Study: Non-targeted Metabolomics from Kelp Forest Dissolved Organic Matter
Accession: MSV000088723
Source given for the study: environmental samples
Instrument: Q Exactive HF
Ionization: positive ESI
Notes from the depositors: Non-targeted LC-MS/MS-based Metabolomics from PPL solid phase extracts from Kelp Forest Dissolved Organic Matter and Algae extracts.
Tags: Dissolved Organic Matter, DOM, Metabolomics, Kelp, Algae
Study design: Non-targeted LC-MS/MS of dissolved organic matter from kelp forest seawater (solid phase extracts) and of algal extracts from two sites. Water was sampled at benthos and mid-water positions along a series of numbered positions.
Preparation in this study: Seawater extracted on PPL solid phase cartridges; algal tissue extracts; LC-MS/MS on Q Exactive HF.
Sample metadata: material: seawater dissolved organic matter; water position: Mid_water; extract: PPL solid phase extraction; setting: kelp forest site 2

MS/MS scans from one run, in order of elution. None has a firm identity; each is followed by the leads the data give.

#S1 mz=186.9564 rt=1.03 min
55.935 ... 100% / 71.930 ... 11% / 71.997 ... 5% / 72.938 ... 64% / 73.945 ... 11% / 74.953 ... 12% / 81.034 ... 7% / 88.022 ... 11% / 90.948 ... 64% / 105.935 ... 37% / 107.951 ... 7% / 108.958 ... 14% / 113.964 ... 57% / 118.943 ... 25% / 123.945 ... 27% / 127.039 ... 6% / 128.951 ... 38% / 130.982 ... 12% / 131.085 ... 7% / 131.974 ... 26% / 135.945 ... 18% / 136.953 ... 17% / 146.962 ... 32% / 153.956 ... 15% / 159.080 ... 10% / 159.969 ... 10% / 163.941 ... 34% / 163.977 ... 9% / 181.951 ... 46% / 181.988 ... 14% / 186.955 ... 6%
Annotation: Reads as inorganic or metal-containing ion. (p = 0.80)

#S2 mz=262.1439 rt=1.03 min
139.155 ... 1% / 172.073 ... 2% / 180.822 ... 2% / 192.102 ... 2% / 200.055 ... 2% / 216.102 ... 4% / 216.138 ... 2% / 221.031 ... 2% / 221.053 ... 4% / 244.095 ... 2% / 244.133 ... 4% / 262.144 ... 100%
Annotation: Ion formula probably C15H20NO3+.

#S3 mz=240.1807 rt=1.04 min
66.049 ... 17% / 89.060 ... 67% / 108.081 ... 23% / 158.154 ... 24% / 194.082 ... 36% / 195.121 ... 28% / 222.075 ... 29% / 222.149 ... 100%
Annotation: Not annotated.

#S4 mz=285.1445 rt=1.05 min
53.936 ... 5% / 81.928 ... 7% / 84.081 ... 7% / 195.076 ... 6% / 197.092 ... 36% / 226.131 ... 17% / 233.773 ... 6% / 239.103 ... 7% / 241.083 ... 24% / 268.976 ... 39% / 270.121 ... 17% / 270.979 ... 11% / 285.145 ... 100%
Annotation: [M+H]+ of C13H20N2O5; best candidate, uncertain: Palythene, CC=CNC1=C(OC)C(=NCC(=O)O)CC(O)(CO)C1. (p = 0.62).
Candidates for C13H20N2O5 [M+H]+, with the chance of each: 0.62 Palythene, CC=CNC1=C(OC)C(=NCC(=O)O)CC(O)(CO)C1; 0.38 none of these
Peak formulas, by exact mass: 84.081 = C5H10N+; 195.076 = C9H11N2O3+ loss of C4H10O2; 197.092 = C9H13N2O3+ loss of C4H8O2; 226.131 = C11H18N2O3+•; 239.103 = C11H15N2O4+ loss of C2H6O; 241.083 = C10H13N2O5+ loss of C3H8; 270.121 = C12H18N2O5+•; 285.145 = precursor

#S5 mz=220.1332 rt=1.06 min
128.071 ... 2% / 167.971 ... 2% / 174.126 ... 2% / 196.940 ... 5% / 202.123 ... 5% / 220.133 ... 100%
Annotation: Likely formula C13H17NO2 ([M+H]+, ion C13H18NO2+).

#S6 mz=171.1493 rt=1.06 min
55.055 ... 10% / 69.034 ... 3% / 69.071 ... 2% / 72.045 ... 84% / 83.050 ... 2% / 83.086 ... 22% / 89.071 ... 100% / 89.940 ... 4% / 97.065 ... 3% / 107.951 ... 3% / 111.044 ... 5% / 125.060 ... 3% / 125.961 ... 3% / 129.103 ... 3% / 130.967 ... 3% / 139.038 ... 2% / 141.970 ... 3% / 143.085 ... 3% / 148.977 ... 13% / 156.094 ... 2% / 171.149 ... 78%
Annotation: Likely formula C9H18N2O ([M+H]+, ion C9H19N2O+). (p = 0.88).
Candidates for C9H18N2O [M+H]+, with the chance of each: 0.14 3-Cyclohexyl-1,1-dimethylurea, CN(C)C(=O)NC1CCCCC1; 0.86 none of these
Peak formulas, by exact mass: 55.055 = C4H7+; 72.045 = C3H6NO+ loss of C6H13N; 83.086 = C6H11+ loss of C3H8N2O; 89.071 = C3H9N2O+ loss of C6H10; 171.149 = precursor

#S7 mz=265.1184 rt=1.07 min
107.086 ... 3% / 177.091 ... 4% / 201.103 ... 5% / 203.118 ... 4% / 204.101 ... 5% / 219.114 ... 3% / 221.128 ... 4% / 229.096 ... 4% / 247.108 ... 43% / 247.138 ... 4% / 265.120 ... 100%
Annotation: Likely formula C13H16N2O4 ([M+H]+, ion C13H17N2O4+). (p = 0.71).
Peak formulas, by exact mass: 107.086 = C8H11+; 177.091 = C11H13O2+ loss of C2H4N2O2; 201.103 = C12H13N2O+ loss of CH2O2 + H2O; 203.118 = C12H15N2O+ loss of CH2O3; 219.114 = C12H15N2O2+ loss of CH2O2; 247.108 = C13H15N2O3+ loss of H2O; 265.120 = precursor

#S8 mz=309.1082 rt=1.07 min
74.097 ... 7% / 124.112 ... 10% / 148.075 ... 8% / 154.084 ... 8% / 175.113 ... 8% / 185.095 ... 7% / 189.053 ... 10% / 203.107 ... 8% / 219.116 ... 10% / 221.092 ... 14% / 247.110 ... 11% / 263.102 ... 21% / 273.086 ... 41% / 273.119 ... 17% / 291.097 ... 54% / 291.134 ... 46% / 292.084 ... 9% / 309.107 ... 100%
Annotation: By mass alone: 124.112 C8H14N+, 74.097 C4H12N+.
